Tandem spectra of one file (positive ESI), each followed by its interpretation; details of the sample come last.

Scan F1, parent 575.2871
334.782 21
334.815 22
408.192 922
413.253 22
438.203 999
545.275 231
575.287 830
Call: Best ion formula, uncertain: C32H39N4O6+. Estimated probability 0.63. Elutes at 5.0 min.
Peak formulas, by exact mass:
- 408.192 C23H26N3O4+ (C9H13NO2 lost)
- 438.203 C24H28N3O5+ (C8H11NO lost)
- 545.275 C31H37N4O5+ (CH2O lost)
- 575.287 C32H39N4O6+ (precursor)

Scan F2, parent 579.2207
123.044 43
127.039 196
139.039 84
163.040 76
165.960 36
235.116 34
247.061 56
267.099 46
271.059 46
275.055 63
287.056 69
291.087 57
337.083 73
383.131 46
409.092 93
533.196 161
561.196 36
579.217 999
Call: Best ion formula, uncertain: C30H36NaO10+. Estimated probability 0.51. Elutes at 5.0 min.
Peak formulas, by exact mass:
- 123.044 C7H7O2+
- 127.039 C6H7O3+
- 139.039 C7H7O3+
- 163.040 C9H7O3+
- 247.061 C13H11O5+
- 267.099 C15H16NaO3+
- 275.055 C14H11O6+
- 287.056 C15H11O6+
- 291.087 C15H15O6+
- 383.131 C16H24NaO9+ (C14H12O lost)
- 409.092 C22H17O8+ (C8H19NaO2 lost)
- 579.217 C30H36NaO10+ (precursor)

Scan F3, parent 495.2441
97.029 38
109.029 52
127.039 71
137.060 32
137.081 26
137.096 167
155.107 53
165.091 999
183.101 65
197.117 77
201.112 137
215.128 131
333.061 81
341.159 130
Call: Ranked ion formulas (unconfirmed): C22H39O12+ (86% of fragment height). If right, neutral C22H38O12, [M+H]+. Under C22H39O12+: fragment formulas: 215.128 C11H19O4+, 201.112 C10H17O4+, 197.117 C11H17O3+, 183.101 C10H15O3+, 165.091 C10H13O2+, 155.107 C9H15O2+, 137.096 C9H13O+, 127.039 C6H7O3+, 109.029 C6H5O2+. Elutes at 5.0 min.

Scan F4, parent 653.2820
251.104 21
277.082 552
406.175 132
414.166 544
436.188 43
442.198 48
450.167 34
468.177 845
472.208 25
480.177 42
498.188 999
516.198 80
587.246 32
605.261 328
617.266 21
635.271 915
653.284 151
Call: Best ion formula, uncertain: C33H41N4O10+. Another ion of the same compound would help confirm this. Estimated probability 0.74. Elutes at 5.0 min.
Peak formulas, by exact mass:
- 277.082 C13H13N2O5+
- 406.175 C23H24N3O4+
- 414.166 C21H24N3O6+
- 436.188 C24H26N3O5+
- 442.198 C23H28N3O6+
- 468.177 C24H26N3O7+ (C9H15NO3 lost)
- 480.177 C25H26N3O7+ (C8H15NO3 lost)
- 498.188 C25H28N3O8+ (C8H13NO2 lost)
- 516.198 C25H30N3O9+ (C8H11NO lost)
- 605.261 C32H37N4O8+ (CH4O2 lost)
- 635.271 C33H39N4O9+ (H2O lost)
- 653.284 C33H41N4O10+ (precursor)

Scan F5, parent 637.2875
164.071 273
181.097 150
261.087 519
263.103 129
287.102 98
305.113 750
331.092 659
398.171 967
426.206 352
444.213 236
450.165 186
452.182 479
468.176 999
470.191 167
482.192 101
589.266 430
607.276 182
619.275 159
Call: Best ion formula, uncertain: C33H41N4O9+. Another ion of the same compound would help confirm this. Estimated probability 0.70. Elutes at 5.0 min.
Peak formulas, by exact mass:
- 164.071 C9H10NO2+
- 181.097 C9H13N2O2+
- 261.087 C13H13N2O4+
- 263.103 C13H15N2O4+
- 287.102 C15H15N2O4+
- 305.113 C15H17N2O5+
- 331.092 C16H15N2O6+
- 398.171 C21H24N3O5+
- 426.206 C28H28NO3+
- 444.213 C23H30N3O6+ (C10H11NO3 lost)
- 450.165 C24H24N3O6+ (C9H17NO3 lost)
- 452.182 C24H26N3O6+ (C9H15NO3 lost)
- 468.176 C24H26N3O7+ (C9H15NO2 lost)
- 470.191 C24H28N3O7+ (C9H13NO2 lost)
- 482.192 C25H28N3O7+ (C8H13NO2 lost)
- 589.266 C32H37N4O7+ (CH4O2 lost)
- 607.276 C32H39N4O8+ (CH2O lost)
- 619.275 C33H39N4O8+ (H2O lost)

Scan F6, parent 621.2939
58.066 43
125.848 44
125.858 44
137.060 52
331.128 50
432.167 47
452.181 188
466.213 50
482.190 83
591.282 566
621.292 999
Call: Likely formula C32H44O12 ([M+H]+, ion C32H45O12+). This scan alone may not settle the call. Estimated probability 0.72. Elutes at 5.2 min.
Structure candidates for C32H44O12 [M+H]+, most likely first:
- Lanceotoxin A, CC(=O)OC12CCC3C(CCC4(C)C(c5ccc(=O)oc5)CCC34O)C1(C=O)CCC(OC(=O)C(O)C(O)C(O)C(C)O)C2 (0.06)
- CC(=O)OC1C(O)C(CO)OC(OC2CCC3(C=O)C4CCC5(C)C(c6ccc(=O)oc6)CCC5(O)C4CCC3(O)C2)C1O (in silico) (0.04)
- none of these (0.90)
Peak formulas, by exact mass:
- 137.060 C8H9O2+
- 591.282 C31H43O11+ (CH2O lost)
- 621.292 C32H45O12+ (precursor)

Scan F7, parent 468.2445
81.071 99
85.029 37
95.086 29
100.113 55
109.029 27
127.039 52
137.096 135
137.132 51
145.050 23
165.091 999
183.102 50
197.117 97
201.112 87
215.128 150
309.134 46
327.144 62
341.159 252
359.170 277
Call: Best ion formula, uncertain: C20H38NO11+. Another ion of the same compound would help confirm this. Estimated probability 0.68. Elutes at 5.2 min.
Peak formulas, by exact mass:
- 81.071 C6H9+
- 100.113 C6H14N+
- 127.039 C6H7O3+
- 137.096 C9H13O+
- 137.132 C10H17+
- 165.091 C10H13O2+
- 183.102 C10H15O3+
- 197.117 C11H17O3+
- 201.112 C10H17O4+
- 215.128 C11H19O4+
- 341.159 C17H25O7+ (C3H13NO4 lost)
- 359.170 C17H27O8+ (C3H11NO3 lost)

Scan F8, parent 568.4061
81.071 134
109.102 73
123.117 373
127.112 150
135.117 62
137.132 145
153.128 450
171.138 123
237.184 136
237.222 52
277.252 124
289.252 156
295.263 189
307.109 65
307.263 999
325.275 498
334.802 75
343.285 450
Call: By mass alone: 171.138 C10H19O2+, 153.128 C10H17O+, 137.132 C10H17+, 135.117 C10H15+, 127.112 C8H15O+, 123.117 C9H15+, 109.102 C8H13+, 81.071 C6H9+. Elutes at 5.2 min.

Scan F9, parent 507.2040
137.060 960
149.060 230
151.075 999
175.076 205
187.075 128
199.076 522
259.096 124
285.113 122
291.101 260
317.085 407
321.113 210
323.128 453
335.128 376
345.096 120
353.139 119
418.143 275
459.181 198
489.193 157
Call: Likely formula C29H30O8 ([M+H]+, ion C29H31O8+). Estimated probability 0.77. Elutes at 5.2 min.
Peak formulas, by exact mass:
- 137.060 C8H9O2+
- 149.060 C9H9O2+
- 151.075 C9H11O2+
- 175.076 C11H11O2+
- 187.075 C12H11O2+
- 199.076 C13H11O2+
- 259.096 C15H15O4+
- 285.113 C17H17O4+
- 291.101 C19H15O3+
- 321.113 C20H17O4+ (C9H14O4 lost)
- 323.128 C20H19O4+ (C9H12O4 lost)
- 335.128 C21H19O4+ (C8H12O4 lost)
- 345.096 C18H17O7+ (C11H14O lost)
- 353.139 C21H21O5+ (C8H10O3 lost)
- 418.143 C25H22O6+•
- 459.181 C28H27O6+ (CH4O2 lost)
- 489.193 C29H29O7+ (H2O lost)

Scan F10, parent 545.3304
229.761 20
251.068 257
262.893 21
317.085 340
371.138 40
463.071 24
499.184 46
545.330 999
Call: Ranked ion formulas (unconfirmed): C26H50NaO10+ (56% of fragment height). Elutes at 5.2 min.

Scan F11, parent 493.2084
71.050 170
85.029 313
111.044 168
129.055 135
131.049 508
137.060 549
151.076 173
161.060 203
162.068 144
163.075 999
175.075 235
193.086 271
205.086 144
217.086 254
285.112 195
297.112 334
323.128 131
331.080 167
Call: Likely formula C25H32O10 ([M+H]+, ion C25H33O10+). Estimated probability 0.81. Elutes at 5.3 min.
Peak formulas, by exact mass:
- 71.050 C4H7O+
- 85.029 C4H5O2+
- 111.044 C6H7O2+
- 129.055 C6H9O3+
- 131.049 C9H7O+
- 137.060 C8H9O2+
- 151.076 C9H11O2+
- 161.060 C10H9O2+
- 162.068 C10H10O2+•
- 163.075 C10H11O2+
- 175.075 C11H11O2+
- 193.086 C11H13O3+
- 205.086 C12H13O3+
- 217.086 C13H13O3+
- 285.112 C17H17O4+
- 297.112 C18H17O4+ (C7H16O6 lost)
- 331.080 C17H15O7+ (C8H18O3 lost)

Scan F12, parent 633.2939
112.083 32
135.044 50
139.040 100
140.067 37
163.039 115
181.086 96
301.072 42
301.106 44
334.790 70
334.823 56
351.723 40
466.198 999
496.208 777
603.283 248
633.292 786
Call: Likely formula C33H44O12 ([M+H]+, ion C33H45O12+). This scan alone may not settle the call. Estimated probability 0.72. Elutes at 5.3 min.
Peak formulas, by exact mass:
- 135.044 C8H7O2+
- 139.040 C7H7O3+
- 163.039 C9H7O3+
- 181.086 C10H13O3+
- 301.072 C16H13O6+
- 301.106 C17H17O5+
- 466.198 C27H30O7+•
- 496.208 C28H32O8+•
- 603.283 C32H43O11+ (CH2O lost)
- 633.292 C33H45O12+ (precursor)

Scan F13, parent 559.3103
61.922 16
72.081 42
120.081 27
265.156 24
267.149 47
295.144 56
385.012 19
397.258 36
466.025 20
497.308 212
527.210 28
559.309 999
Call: Losses from the precursor: C6H10O5 to 397.258. By mass alone: 120.081 C8H10N+, 72.081 C4H10N+. Elutes at 5.3 min.

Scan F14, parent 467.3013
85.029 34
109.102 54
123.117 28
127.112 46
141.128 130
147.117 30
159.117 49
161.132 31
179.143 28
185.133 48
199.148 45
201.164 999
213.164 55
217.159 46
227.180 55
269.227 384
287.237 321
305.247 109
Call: Best ion formula, uncertain: C26H43O7+. Estimated probability 0.63. Elutes at 5.4 min.
Peak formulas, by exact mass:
- 109.102 C8H13+
- 127.112 C8H15O+
- 141.128 C9H17O+
- 159.117 C12H15+
- 185.133 C14H17+
- 199.148 C15H19+
- 201.164 C15H21+
- 213.164 C16H21+
- 217.159 C15H21O+
- 227.180 C17H23+
- 269.227 C20H29+ (C6H14O7 lost)
- 287.237 C20H31O+ (C6H12O6 lost)
- 305.247 C20H33O2+ (C6H10O5 lost)

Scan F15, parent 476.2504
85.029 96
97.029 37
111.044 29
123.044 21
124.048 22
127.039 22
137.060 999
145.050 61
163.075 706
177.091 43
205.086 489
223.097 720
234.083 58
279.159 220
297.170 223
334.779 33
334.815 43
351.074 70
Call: Likely formula C22H34O10 ([M+NH4]+, ion C22H38NO10+). This scan alone may not settle the call. Estimated probability 0.85. Elutes at 5.4 min.
Structure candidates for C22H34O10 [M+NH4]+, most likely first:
- CC1=CC(=O)CC(C)(C)C1CCC(C)OC1OC(COC(=O)CC(=O)O)C(O)C(O)C1O (0.31)
- CC(=O)CCC1=C(C)CC(OC2OC(COC(=O)CC(=O)O)C(O)C(O)C2O)CC1(C)C (in silico) (0.04)
- none of these (0.65)
Peak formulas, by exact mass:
- 85.029 C4H5O2+
- 137.060 C8H9O2+
- 145.050 C6H9O4+
- 163.075 C10H11O2+
- 177.091 C11H13O2+
- 205.086 C12H13O3+
- 223.097 C12H15O4+
- 279.159 C16H23O4+ (C6H15NO6 lost)
- 297.170 C16H25O5+ (C6H13NO5 lost)

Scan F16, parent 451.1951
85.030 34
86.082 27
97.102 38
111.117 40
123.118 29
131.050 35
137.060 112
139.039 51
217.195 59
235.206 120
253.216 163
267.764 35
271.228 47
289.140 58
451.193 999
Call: By mass alone: 123.118 C9H15+, 111.117 C8H15+, 97.102 C7H13+. Ranked ion formulas (unconfirmed): C21H32NaO9+ (84% of fragment height). Elutes at 5.4 min.

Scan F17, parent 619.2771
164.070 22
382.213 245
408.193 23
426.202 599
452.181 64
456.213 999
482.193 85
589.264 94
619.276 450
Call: Best ion formula, uncertain: C33H39N4O8+. This scan alone may not settle the call. Estimated probability 0.72. Elutes at 5.4 min.
Peak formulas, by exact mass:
- 382.213 C22H28N3O3+
- 426.202 C23H28N3O5+ (C10H11NO3 lost)
- 452.181 C24H26N3O6+ (C9H13NO2 lost)
- 456.213 C24H30N3O6+ (C9H9NO2 lost)
- 482.193 C25H28N3O7+ (C8H11NO lost)
- 589.264 C32H37N4O7+ (CH2O lost)
- 619.276 C33H39N4O8+ (precursor)

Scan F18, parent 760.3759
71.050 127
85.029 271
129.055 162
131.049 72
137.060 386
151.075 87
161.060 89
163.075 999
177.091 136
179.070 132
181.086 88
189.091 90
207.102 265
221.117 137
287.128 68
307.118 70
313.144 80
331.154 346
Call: By mass alone: 129.055 C6H9O3+, 85.029 C4H5O2+, 71.050 C4H7O+. Elutes at 5.5 min.

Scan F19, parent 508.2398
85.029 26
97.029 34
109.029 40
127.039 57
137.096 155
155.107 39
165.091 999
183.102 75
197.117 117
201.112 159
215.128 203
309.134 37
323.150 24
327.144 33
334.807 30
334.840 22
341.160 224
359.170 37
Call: Ranked ion formulas (unconfirmed): C22H38NO12+ (86% of fragment height). If right, neutral C22H34O12, [M+NH4]+. Under C22H38NO12+: peaks explained: 341.160 C17H25O7+, 215.128 C11H19O4+, 201.112 C10H17O4+, 197.117 C11H17O3+, 183.102 C10H15O3+, 165.091 C10H13O2+, 137.096 C9H13O+, 127.039 C6H7O3+, 109.029 C6H5O2+. Elutes at 5.5 min.

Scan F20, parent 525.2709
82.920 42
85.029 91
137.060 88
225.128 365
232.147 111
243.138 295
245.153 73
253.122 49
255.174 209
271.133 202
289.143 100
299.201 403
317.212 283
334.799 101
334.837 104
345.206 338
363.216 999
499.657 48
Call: Best ion formula, uncertain: C27H41O10+. This scan alone may not settle the call. Estimated probability 0.64. Elutes at 5.6 min.
Peak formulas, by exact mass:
- 85.029 C4H5O2+
- 137.060 C8H9O2+
- 225.128 C16H17O+
- 232.147 C15H20O2+•
- 243.138 C16H19O2+
- 245.153 C16H21O2+
- 253.122 C17H17O2+
- 255.174 C18H23O+
- 271.133 C17H19O3+
- 289.143 C17H21O4+
- 299.201 C20H27O2+
- 317.212 C20H29O3+
- 345.206 C21H29O4+ (C6H12O6 lost)
- 363.216 C21H31O5+ (C6H10O5 lost)

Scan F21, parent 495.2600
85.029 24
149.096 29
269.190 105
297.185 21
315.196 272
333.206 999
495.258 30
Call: Likely formula C26H38O9 ([M+H]+, ion C26H39O9+). Estimated probability 0.78. Elutes at 5.6 min.
Peak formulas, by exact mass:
- 269.190 C19H25O+
- 315.196 C20H27O3+ (C6H12O6 lost)
- 333.206 C20H29O4+ (C6H10O5 lost)
- 495.258 C26H39O9+ (precursor)

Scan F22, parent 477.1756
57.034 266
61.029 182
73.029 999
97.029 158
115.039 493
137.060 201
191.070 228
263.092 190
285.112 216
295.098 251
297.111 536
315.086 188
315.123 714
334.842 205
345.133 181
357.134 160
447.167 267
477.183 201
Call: Best ion formula, uncertain: C24H29O10+. Estimated probability 0.84. Elutes at 5.7 min.
Peak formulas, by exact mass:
- 57.034 C3H5O+
- 61.029 C2H5O2+
- 73.029 C3H5O2+
- 97.029 C5H5O2+
- 115.039 C5H7O3+
- 137.060 C8H9O2+
- 191.070 C11H11O3+
- 263.092 C14H15O5+
- 285.112 C17H17O4+ (C7H12O6 lost)
- 295.098 C18H15O4+ (C6H14O6 lost)
- 297.111 C18H17O4+ (C6H12O6 lost)
- 315.086 C17H15O6+ (C7H14O4 lost)
- 315.123 C18H19O5+ (C6H10O5 lost)
- 345.133 C19H21O6+ (C5H8O4 lost)
- 357.134 C20H21O6+ (C4H8O4 lost)
- 447.167 C23H27O9+ (CH2O lost)

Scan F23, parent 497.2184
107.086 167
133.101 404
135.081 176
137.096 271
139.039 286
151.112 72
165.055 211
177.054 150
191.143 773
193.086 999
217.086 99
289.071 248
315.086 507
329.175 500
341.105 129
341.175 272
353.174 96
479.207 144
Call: Losses from the precursor: H2O to 479.207. Ranked ion formulas (unconfirmed): C28H33O8+ (96% of fragment height); C29H29N4O4+ (95% of fragment height). Under C28H33O8+: main product ions: 479.207 C28H31O7+, 353.174 C22H25O4+, 341.175 C21H25O4+, 329.175 C20H25O4+, 315.086 C17H15O6+, 289.071 C15H13O6+, 217.086 C13H13O3+, 193.086 C11H13O3+, 191.143 C13H19O+, 177.054 C10H9O3+, 165.055 C9H9O3+, 151.112 C10H15O+, 139.039 C7H7O3+, 137.096 C9H13O+, 135.081 C9H11O+, 133.101 C10H13+, 107.086 C8H11+. Elutes at 5.7 min.

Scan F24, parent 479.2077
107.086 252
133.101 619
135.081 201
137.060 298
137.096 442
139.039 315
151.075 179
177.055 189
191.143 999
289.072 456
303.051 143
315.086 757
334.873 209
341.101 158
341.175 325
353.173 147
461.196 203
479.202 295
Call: Ranked ion formulas (unconfirmed): C28H31O7+ (96% of fragment height); C29H27N4O3+ (92% of fragment height). Under C28H31O7+: peaks explained: 461.196 C28H29O6+, 353.173 C22H25O4+, 341.175 C21H25O4+, 341.101 C19H17O6+, 315.086 C17H15O6+, 303.051 C15H11O7+, 289.072 C15H13O6+, 191.143 C13H19O+, 177.055 C10H9O3+, 151.075 C9H11O2+, 139.039 C7H7O3+, 137.096 C9H13O+, 137.060 C8H9O2+, 135.081 C9H11O+, 133.101 C10H13+, 107.086 C8H11+. Elutes at 5.8 min.

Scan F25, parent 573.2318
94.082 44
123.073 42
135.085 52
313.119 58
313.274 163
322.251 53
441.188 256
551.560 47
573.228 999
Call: Best ion formula, uncertain: C28H38NaO11+. Estimated probability 0.51. Elutes at 5.9 min.
Peak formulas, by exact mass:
- 322.251 C20H34O3+•
- 441.188 C23H30NaO7+ (C5H8O4 lost)
- 573.228 C28H38NaO11+ (precursor)

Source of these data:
Source: Pinus banksiana
Acquired on: Orbitrap Fusion
Setting: botanical garden, adult live plants
Material: leaf
Project: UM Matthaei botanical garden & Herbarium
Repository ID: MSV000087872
